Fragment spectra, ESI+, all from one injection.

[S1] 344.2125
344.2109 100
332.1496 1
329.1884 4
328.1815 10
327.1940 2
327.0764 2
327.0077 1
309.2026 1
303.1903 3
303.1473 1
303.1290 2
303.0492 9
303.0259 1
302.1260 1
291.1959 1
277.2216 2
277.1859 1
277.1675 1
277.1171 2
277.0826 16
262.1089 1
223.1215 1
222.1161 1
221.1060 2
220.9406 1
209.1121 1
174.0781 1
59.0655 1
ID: Ion formula probably C23H26N3+. Elutes at 0.5 min.

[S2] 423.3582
423.3545 27 C25H47N2O3+ precursor
406.3371 6
406.1707 4
388.3219 4 C25H42NO2+ loss of H2O + NH3
370.3099 4 C25H40NO+ loss of 2 H2O + NH3
219.1740 100 C15H23O+
203.1433 33 C14H19O+
187.1129 5
ID: Ion formula probably C25H47N2O3+. Elutes at 0.8 min.

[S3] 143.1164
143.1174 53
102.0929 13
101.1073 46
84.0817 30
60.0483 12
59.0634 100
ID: Fragments with one fitting formula: 101.1073 C5H13N2+. Elutes at 0.2 min.

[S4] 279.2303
279.2313 8 C18H31O2+ precursor
264.2325 6
219.1742 100 C15H23O+ loss of C3H8O
203.1429 22
201.0464 5
149.0228 18
ID: Ion formula probably C18H31O2+. This scan alone may not settle the call. Elutes at 0.8 min.

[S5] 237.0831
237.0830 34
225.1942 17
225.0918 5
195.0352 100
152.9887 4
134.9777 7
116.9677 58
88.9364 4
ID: Probably not a sample metabolite as such: calcium adduct ion, CaC8H21O3S+. Elutes at 0.7 min.

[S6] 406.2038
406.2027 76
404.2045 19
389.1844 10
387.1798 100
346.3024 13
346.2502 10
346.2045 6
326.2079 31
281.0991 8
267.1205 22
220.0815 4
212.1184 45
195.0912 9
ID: Ion formula probably C26H24N5+. This scan alone may not settle the call. Some main peaks are unassigned, so the spectrum may be mixed. Elutes at 0.6 min.

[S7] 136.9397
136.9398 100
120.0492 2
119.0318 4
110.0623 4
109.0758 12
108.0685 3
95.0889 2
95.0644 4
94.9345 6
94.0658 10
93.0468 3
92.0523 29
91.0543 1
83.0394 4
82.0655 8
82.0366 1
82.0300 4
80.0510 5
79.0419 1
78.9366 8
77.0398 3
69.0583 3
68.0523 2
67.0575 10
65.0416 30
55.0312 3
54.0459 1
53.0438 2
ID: No annotation. Elutes at 0.5 min.

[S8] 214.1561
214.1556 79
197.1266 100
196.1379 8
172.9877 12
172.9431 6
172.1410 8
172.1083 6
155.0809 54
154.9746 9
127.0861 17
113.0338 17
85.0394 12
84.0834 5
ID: Ion formula probably C10H20N3O2+. This spectrum alone may not be enough to confirm it. Elutes at 0.3 min.

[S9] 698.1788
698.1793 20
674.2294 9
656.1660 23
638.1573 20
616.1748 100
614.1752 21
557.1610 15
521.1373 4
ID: Neutral losses: C2H2O to 656.1660, C2H4O2 to 638.1573, C2H8NO4P to 557.1610. Elutes at 0.7 min.

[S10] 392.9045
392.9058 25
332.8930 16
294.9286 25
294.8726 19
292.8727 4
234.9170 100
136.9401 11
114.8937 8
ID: Likely inorganic or metal-containing ion. Elutes at 0.4 min.

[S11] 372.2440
372.2423 100 C25H30N3+ precursor
358.2271 30 C24H28N3+ loss of CH2
356.2111 16 C24H26N3+ loss of CH4
342.1954 6 C23H24N3+ loss of C2H6
ID: Tentatively Gentian violet cation, CN(C)c1ccc(C(=C2C=CC(=[N+](C)C)C=C2)c2ccc(N(C)C)cc2)cc1 (C25H30N3, [M]+). Elutes at 0.6 min.
Chance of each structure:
  Gentian violet cation, CN(C)c1ccc(C(=C2C=CC(=[N+](C)C)C=C2)c2ccc(N(C)C)cc2)cc1 as [M]+, p=64%
  methylrosaniline, CN(C)c1ccc(C(O)(c2ccc(N(C)C)cc2)c2ccc(N(C)C)cc2)cc1 as [M+H-H2O]+, p=10%
  something else, p=26%

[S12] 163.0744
163.0760 82 C10H11O2+ precursor
130.0652 13
108.0807 13
105.0337 100 C7H5O+ loss of C3H6O
80.0518 5
53.0432 48
51.0268 19
ID: Ion formula probably C10H11O2+. May be an in-source fragment. Elutes at 0.6 min.

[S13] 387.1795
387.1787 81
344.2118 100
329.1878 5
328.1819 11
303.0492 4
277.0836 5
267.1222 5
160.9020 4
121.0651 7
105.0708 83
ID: Ion formula probably C22H27O6+. This scan alone may not settle the call. Elutes at 0.5 min.

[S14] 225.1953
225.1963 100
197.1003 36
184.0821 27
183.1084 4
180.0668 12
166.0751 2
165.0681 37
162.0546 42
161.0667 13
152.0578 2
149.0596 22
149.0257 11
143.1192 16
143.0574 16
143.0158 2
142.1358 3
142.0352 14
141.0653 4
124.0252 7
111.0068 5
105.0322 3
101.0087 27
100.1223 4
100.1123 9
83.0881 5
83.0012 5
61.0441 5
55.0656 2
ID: Fragments with one fitting formula: 100.1123 C6H14N+. Elutes at 0.7 min.

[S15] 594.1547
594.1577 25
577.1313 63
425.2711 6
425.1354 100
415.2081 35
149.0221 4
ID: Tentative formulas, best first: C28H32BrF3N3O3+ (score 0.17, explains 72%). Elutes at 0.7 min.

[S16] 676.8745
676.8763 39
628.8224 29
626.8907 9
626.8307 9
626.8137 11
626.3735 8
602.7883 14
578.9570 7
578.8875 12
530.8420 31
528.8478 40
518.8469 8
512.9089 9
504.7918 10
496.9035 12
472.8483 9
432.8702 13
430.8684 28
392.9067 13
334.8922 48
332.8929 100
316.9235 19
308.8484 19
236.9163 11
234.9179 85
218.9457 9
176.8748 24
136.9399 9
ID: Likely inorganic or metal-containing ion. Elutes at 0.5 min.

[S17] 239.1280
233.2180 7
232.9926 51
228.1968 34
228.1292 5
211.1819 5
211.1692 8
197.0892 7
193.1586 10
175.1457 17
163.0752 100 C10H11O2+ loss of C3H8O2
105.0333 37 C7H5O+
59.0527 17
53.0420 7
ID: Ion C13H19O4+, likely [M+H]+ of C13H18O4; structure open. This scan alone may not settle the call. Elutes at 0.6 min.
Chance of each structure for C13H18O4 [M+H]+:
  1-(2-hydroxypropoxy)propan-2-yl benzoate, CC(O)COCC(C)OC(=O)c1ccccc1, p=16%
  1-(1-hydroxypropan-2-yloxy)propan-2-yl benzoate, CC(CO)OCC(C)OC(=O)c1ccccc1, p=5%
  2-(2-hydroxypropoxy)propyl benzoate, CC(O)COC(C)COC(=O)c1ccccc1, p=3%
  3-(3-hydroxypropoxy)propyl benzoate, O=C(OCCCOCCCO)c1ccccc1, p=3%
  something else, p=73%

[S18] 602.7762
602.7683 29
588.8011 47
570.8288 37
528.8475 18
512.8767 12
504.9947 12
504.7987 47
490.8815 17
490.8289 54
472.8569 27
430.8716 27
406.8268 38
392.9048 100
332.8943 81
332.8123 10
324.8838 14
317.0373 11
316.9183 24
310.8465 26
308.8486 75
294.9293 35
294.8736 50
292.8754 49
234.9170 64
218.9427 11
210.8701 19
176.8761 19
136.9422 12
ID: Likely inorganic or metal-containing ion. Elutes at 0.5 min.

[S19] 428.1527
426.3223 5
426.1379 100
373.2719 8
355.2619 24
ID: Tentative formulas, best first: C23H26NO5S+ (score 0.14, explains 44%). Elutes at 0.5 min.

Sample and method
Species: Rattus norvegicus
Preparation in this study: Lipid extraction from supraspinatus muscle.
Time: 60 days after surgery
Setting: right shoulder
Material: supraspinatus muscle
Health: rotator cuff tear
Title: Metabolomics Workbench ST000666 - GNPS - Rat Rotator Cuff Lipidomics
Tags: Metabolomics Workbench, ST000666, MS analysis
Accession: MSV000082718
